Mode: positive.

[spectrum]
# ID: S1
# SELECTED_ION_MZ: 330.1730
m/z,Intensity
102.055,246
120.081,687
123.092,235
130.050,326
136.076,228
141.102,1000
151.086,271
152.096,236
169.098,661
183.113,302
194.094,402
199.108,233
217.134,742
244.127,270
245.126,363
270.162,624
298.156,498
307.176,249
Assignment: Low-mass fragments fit 123.092 C7H11N2+, 102.055 C4H8NO2+. Formula: undetermined. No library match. It comes off at 3.5 min.

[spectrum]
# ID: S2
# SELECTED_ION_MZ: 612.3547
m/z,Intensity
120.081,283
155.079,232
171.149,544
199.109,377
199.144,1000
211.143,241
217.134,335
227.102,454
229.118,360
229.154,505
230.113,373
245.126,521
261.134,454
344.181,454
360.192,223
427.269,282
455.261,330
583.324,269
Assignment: Formula: undetermined. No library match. It comes off at 4.3 min.

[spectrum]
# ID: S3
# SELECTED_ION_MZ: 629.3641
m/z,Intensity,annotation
120.081,141,C8H10N+
127.087,175,C6H11N2O+
155.082,473,C7H11N2O2+
183.149,746,C10H19N2O+
211.144,464,C11H19N2O2+
217.133,501,C13H17N2O+
229.155,1000,C11H21N2O3+
230.157,152,
245.125,214,C9H17N4O4+
254.093,188,C14H12N3O2+
254.149,220,C12H20N3O3+
274.154,148,
282.089,174,
284.140,149,C16H18N3O2+
328.222,616,
329.225,138,
373.222,245,
629.361,181,C32H49N6O7+ (precursor)
Assignment: [M+H]+ of C32H48N6O7; a weak lead is CCC(C)C(NC(=O)C1CCCN1C(=O)C(Cc1ccccc1)NC(=O)C1CCCN1C(=O)CN)C(=O)NC(C(=O)O)C(C)C or something close to it. It comes off at 3.9 min.
Chance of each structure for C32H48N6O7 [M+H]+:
CCC(C)C(NC(=O)C1CCCN1C(=O)C(Cc1ccccc1)NC(=O)C1CCCN1C(=O)CN)C(=O)NC(C(=O)O)C(C)C 33%
CC(C)CC(NC(=O)C1CCCN1C(=O)C(Cc1ccccc1)NC(=O)C1CCCN1C(=O)CN)C(=O)NC(C(=O)O)C(C)C (in silico) 4%
not listed 63%

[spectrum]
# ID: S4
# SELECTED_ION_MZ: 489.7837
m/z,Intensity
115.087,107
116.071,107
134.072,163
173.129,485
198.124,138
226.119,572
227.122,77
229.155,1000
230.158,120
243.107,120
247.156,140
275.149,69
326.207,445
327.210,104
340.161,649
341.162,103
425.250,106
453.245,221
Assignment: Low-mass fragments fit 116.071 C5H10NO2+, 115.087 C5H11N2O+. Formula: undetermined. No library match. It comes off at 3.8 min.

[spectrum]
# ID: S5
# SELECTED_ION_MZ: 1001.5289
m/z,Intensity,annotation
136.075,108,C8H10NO+
169.134,149,C9H17N2O+
197.129,163,C10H17N2O2+
215.139,171,C10H19N2O3+
292.129,320,
310.212,148,
367.233,116,
385.244,105,
421.171,359,
581.365,675,
582.369,191,
617.293,278,
710.407,127,
730.376,457,
731.378,202,
787.397,332,
788.399,158,
1001.529,1000,C47H73N10O14+ (precursor)
Assignment: Likely formula C47H72N10O14 ([M+H]+, ion C47H73N10O14+). Likely class: Carboxylic acids and derivatives. It comes off at 3.6 min.
Chance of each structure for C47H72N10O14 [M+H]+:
CC(C)CC(NC(=O)C(NC(=O)C1CCCN1C(=O)C(CCC(=O)O)NC(=O)C(CCC(N)=O)NC(=O)C(N)Cc1ccc(O)cc1)C(C)C)C(=O)NCC(=O)N1CCCC1C(=O)NC(C(=O)O)C(C)C 43%
not listed 57%

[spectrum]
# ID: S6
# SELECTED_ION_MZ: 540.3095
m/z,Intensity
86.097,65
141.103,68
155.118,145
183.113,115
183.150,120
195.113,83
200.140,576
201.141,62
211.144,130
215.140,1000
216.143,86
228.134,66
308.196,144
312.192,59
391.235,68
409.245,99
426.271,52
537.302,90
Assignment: Low-mass fragments fit 86.097 C5H12N+. Candidate ion formulas, none certain: C27H46N3O6S+ 0.13. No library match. It comes off at 3.5 min.

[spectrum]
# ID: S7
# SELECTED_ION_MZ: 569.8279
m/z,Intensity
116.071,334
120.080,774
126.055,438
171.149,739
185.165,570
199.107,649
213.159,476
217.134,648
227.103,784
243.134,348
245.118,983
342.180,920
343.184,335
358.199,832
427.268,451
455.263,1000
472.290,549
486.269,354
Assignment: Low-mass fragments fit 116.071 C5H10NO2+. Formula: undetermined. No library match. It comes off at 4.2 min.

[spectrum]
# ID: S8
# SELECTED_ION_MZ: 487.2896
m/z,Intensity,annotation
105.070,93,C8H9+
132.081,441,C9H10N+
188.143,841,C13H18N+
189.101,62,C11H13N2O+
189.145,122,
215.139,1000,C10H19N2O3+
216.141,109,
217.169,69,C14H21N2+
229.133,469,C14H17N2O+
230.135,89,
245.164,649,C15H21N2O+
246.168,153,
257.128,146,C15H17N2O2+
273.159,531,
274.162,108,
374.207,407,C20H28N3O4+
375.210,79,
487.288,72,C26H39N4O5+ (precursor)
Assignment: Likely formula C26H38N4O5 ([M+H]+, ion C26H39N4O5+). It comes off at 4.2 min.

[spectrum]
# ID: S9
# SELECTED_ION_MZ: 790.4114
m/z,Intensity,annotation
120.081,92,C8H10N+
136.075,81,C8H10NO+
155.082,142,C7H11N2O2+
215.138,64,
217.133,106,C13H17N2O+
229.155,766,C11H21N2O3+
230.157,86,
233.128,211,C13H17N2O2+
245.128,132,C14H17N2O2+
261.123,278,C14H17N2O3+
286.175,279,
383.229,1000,
384.232,209,
408.190,72,
505.243,66,
530.295,126,
627.347,61,
790.412,955,C41H56N7O9+ (precursor)
Assignment: [M+H]+ of C41H55N7O9; probably CCC(C)C(NC(=O)C1CCCN1C(=O)CNC(=O)C1CCCN1C(=O)C(Cc1ccccc1)NC(=O)C1CCCN1C(=O)C(N)Cc1ccc(O)cc1)C(=O)O or a near isomer. It comes off at 4.0 min.
Chance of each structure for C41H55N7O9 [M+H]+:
CCC(C)C(NC(=O)C1CCCN1C(=O)CNC(=O)C1CCCN1C(=O)C(Cc1ccccc1)NC(=O)C1CCCN1C(=O)C(N)Cc1ccc(O)cc1)C(=O)O 72%
not listed 28%

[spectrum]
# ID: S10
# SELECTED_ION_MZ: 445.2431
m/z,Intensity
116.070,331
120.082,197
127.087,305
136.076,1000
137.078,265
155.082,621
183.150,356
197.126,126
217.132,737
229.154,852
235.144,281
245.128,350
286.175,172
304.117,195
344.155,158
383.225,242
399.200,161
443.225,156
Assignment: Losses from the precursor: C2H6O to 399.200. Low-mass fragments fit 116.070 C5H10NO2+. Formula: undetermined. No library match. It comes off at 4.1 min.

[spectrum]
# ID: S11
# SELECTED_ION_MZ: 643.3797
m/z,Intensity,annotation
120.081,107,C8H10N+
127.087,279,C6H11N2O+
155.082,600,C7H11N2O2+
183.149,1000,C10H19N2O+
184.151,186,
211.144,759,C11H19N2O2+
217.133,358,C13H17N2O+
229.154,620,C11H21N2O3+
230.157,116,
245.127,161,
245.185,157,C12H25N2O3+
284.139,209,
302.148,145,
342.237,789,
343.241,189,
387.238,166,
512.286,112,
643.377,171,C33H51N6O7+ (precursor)
Assignment: Likely formula C33H50N6O7 ([M+H]+, ion C33H51N6O7+). It comes off at 4.1 min.
Chance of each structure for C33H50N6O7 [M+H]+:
CCC(C)C(NC(=O)C1CCCN1C(=O)C(Cc1ccccc1)NC(=O)C1CCCN1C(=O)CN)C(=O)NC(CC(C)C)C(=O)O 14%
CCC(C)C(NC(=O)C(NC(=O)C1CCCN1C(=O)C(Cc1ccccc1)NC(=O)C1CCCN1C(=O)CN)C(C)CC)C(=O)O 9%
CC(C)CC(NC(=O)C(CC(C)C)NC(=O)C1CCCN1C(=O)C(Cc1ccccc1)NC(=O)C1CCCN1C(=O)CN)C(=O)O (in silico) 4%
not listed 73%

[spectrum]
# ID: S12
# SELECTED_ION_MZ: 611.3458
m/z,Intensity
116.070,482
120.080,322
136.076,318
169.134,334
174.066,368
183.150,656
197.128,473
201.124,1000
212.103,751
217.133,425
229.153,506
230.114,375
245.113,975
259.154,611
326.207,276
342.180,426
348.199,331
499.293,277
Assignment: Low-mass fragments fit 116.070 C5H10NO2+. Formula: undetermined. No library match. It comes off at 4.2 min.

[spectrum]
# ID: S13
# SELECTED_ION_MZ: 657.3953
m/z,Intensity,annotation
171.150,86,C9H19N2O+
195.113,37,
197.128,64,C10H17N2O2+
199.144,165,C10H19N2O2+
229.155,47,C11H21N2O3+
263.139,438,C14H19N2O3+
264.142,64,
298.211,35,
360.192,1000,
361.194,213,
459.259,72,
Assignment: [M+H]+ of C34H52N6O7; probably CC(C)C(N)C(=O)NC(C(=O)NC(C(=O)N1CCCC1C(=O)N1CCCC1C(=O)NC(Cc1ccccc1)C(=O)O)C(C)C)C(C)C or a near isomer. It comes off at 3.8 min.
Chance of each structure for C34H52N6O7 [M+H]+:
CC(C)C(N)C(=O)NC(C(=O)NC(C(=O)N1CCCC1C(=O)N1CCCC1C(=O)NC(Cc1ccccc1)C(=O)O)C(C)C)C(C)C 72%
not listed 28%

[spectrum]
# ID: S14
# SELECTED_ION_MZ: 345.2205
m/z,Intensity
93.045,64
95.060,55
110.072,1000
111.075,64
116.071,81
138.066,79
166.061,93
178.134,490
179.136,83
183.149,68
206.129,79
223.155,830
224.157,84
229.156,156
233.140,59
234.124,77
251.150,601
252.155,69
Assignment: Likely magnesium adduct ion: MgC13H34N2O5Na+. It comes off at 3.8 min.

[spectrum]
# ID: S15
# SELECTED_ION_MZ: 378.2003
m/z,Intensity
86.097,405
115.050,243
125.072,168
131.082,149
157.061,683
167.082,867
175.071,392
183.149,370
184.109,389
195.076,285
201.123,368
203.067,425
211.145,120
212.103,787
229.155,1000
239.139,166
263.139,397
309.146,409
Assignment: Likely magnesium adduct ion: MgC18H30N2O5+. It comes off at 3.3 min.

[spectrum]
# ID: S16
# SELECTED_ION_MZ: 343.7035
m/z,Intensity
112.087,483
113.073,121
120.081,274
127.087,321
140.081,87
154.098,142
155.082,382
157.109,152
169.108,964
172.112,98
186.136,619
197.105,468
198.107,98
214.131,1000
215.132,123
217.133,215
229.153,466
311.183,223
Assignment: Low-mass fragments fit 113.073 C5H9N2O+. Formula: undetermined. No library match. It comes off at 3.5 min.

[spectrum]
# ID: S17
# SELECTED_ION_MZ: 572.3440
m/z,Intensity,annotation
98.061,48,C5H8NO+
120.081,111,C8H10N+
126.055,88,C6H8NO2+
169.134,341,C9H17N2O+
195.113,73,C10H15N2O2+
197.129,305,C10H17N2O2+
217.134,293,C13H17N2O+
245.129,226,C14H17N2O2+
279.171,166,C15H23N2O3+
294.181,46,
342.181,64,
360.192,76,
376.223,353,
377.226,71,
473.277,1000,C25H37N4O5+ loss of C5H9NO
474.279,283,
475.282,40,
572.344,110,C30H46N5O6+ (precursor)
Assignment: [M+H]+ of C30H45N5O6; a weak lead is CC(C)CC(NC(=O)C(Cc1ccccc1)NC(=O)C1CCCN1C(=O)C1CCCN1C(=O)C(N)C(C)C)C(=O)O or something close to it. It comes off at 3.8 min.
Chance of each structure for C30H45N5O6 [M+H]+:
CC(C)CC(NC(=O)C(Cc1ccccc1)NC(=O)C1CCCN1C(=O)C1CCCN1C(=O)C(N)C(C)C)C(=O)O 56%
CCC(C)C(NC(=O)C(Cc1ccccc1)NC(=O)C1CCCN1C(=O)C1CCCN1C(=O)C(N)C(C)C)C(=O)O (in silico) 5%
not listed 39%

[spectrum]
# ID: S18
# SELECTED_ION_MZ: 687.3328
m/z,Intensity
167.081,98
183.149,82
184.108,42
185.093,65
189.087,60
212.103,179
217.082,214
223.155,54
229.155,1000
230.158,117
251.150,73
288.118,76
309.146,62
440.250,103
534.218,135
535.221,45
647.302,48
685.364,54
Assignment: Formula: undetermined. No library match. It comes off at 3.9 min.

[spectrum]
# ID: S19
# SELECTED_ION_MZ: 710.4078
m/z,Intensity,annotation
155.081,198,C7H11N2O2+
169.134,253,C9H17N2O+
197.128,241,C10H17N2O2+
199.108,248,C9H15N2O3+
209.092,212,C10H13N2O3+
215.139,1000,C10H19N2O3+
227.104,239,
229.154,206,C11H21N2O3+
272.161,484,
280.164,416,
308.159,266,
326.171,327,
393.249,232,
421.243,203,
439.255,255,
478.266,225,
496.275,273,
710.407,549,C33H56N7O10+ (precursor)
Assignment: [M+H]+ of C33H55N7O10; a weak lead is CC(C)CC(NC(=O)C(NC(=O)C1CCCN1C(=O)C(N)CCC(=O)O)C(C)C)C(=O)NCC(=O)N1CCCC1C(=O)NC(C(=O)O)C(C)C or something close to it. Likely class: Polypeptides. It comes off at 3.4 min.
Chance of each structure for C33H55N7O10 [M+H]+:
CC(C)CC(NC(=O)C(NC(=O)C1CCCN1C(=O)C(N)CCC(=O)O)C(C)C)C(=O)NCC(=O)N1CCCC1C(=O)NC(C(=O)O)C(C)C 63%
not listed 37%

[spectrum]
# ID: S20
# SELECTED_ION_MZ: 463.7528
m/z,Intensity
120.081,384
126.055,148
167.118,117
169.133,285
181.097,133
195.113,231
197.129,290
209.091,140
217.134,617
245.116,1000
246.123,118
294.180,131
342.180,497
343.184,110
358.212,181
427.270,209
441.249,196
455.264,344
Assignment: Formula: undetermined. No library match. It comes off at 3.6 min.

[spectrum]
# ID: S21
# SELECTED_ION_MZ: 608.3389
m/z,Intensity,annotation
116.071,353,C5H10NO2+
183.149,1000,C10H19N2O+
195.113,265,C10H15N2O2+
209.129,145,C11H17N2O2+
211.144,936,C11H19N2O2+
212.147,135,
229.154,258,C11H21N2O3+
237.129,152,
255.146,140,
265.129,180,
283.140,265,
320.160,971,
321.164,175,
326.207,565,
327.208,145,
362.181,124,
380.192,281,
433.243,155,
Assignment: Likely formula C28H45N7O8 ([M+H]+, ion C28H46N7O8+). It comes off at 3.5 min.

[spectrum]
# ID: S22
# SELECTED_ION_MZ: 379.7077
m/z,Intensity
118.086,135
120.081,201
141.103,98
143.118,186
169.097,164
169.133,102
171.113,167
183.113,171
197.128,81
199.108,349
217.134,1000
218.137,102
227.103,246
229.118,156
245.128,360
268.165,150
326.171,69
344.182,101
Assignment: Low-mass fragments fit 118.086 C5H12NO2+. Formula: undetermined. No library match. It comes off at 3.7 min.

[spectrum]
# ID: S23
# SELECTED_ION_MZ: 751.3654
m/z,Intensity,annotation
136.076,201,C8H10NO+
166.086,274,C9H12NO2+
169.134,271,C9H17N2O+
197.128,296,C10H17N2O2+
209.092,148,C10H13N2O3+
233.129,312,C13H17N2O2+
261.124,496,C14H17N2O3+
263.139,838,C14H19N2O3+
264.142,139,
326.171,531,
342.181,126,
360.191,286,
392.182,123,
461.239,192,
489.234,972,
490.237,264,
588.302,106,
751.365,1000,C38H51N6O10+ (precursor)
Assignment: [M+H]+ of C38H50N6O10; probably CC(C)C(NC(=O)C1CCCN1C(=O)C(N)Cc1ccc(O)cc1)C(=O)NC(CCC(=O)O)C(=O)N1CCCC1C(=O)NC(Cc1ccccc1)C(=O)O or a near isomer. It comes off at 3.6 min.
Chance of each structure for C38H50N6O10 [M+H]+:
CC(C)C(NC(=O)C1CCCN1C(=O)C(N)Cc1ccc(O)cc1)C(=O)NC(CCC(=O)O)C(=O)N1CCCC1C(=O)NC(Cc1ccccc1)C(=O)O 78%
not listed 22%

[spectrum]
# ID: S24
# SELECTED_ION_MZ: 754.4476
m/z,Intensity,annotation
169.133,138,C9H17N2O+
183.150,61,C10H19N2O+
197.128,324,C10H17N2O2+
217.133,100,C13H17N2O+
229.154,178,C11H21N2O3+
261.122,60,
263.139,300,C14H19N2O3+
296.196,420,
297.199,59,
360.191,1000,
361.194,219,
367.270,64,
395.264,152,
457.264,62,
492.315,55,
500.213,62,C24H30N5O7+
752.407,59,
754.451,205,C39H60N7O8+ (precursor)
Assignment: Likely formula C39H59N7O8 ([M+H]+, ion C39H60N7O8+). It comes off at 4.0 min.
Chance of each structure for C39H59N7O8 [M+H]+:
CC(C)C(N)C(=O)N1CCCC1C(=O)NC(C(=O)NC(C(=O)N1CCCC1C(=O)N1CCCC1C(=O)NC(Cc1ccccc1)C(=O)O)C(C)C)C(C)C (in silico) 12%
not listed 88%

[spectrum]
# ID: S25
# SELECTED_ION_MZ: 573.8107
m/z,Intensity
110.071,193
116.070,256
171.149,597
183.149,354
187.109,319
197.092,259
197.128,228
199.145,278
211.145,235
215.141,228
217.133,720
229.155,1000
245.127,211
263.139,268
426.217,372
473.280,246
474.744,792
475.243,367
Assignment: Low-mass fragments fit 116.070 C5H10NO2+. Formula: undetermined. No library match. It comes off at 4.1 min.

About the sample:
Source given for the study: environmental samples
Acquired on: maXis
Preparation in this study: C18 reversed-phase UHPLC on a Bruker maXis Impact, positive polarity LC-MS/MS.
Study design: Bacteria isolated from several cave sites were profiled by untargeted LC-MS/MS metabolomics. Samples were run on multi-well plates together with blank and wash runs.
Material: bacterial isolate
Setting: cave
Title: Cave Bacteria Metabolic Profiling
Keywords: Cave Bacteria
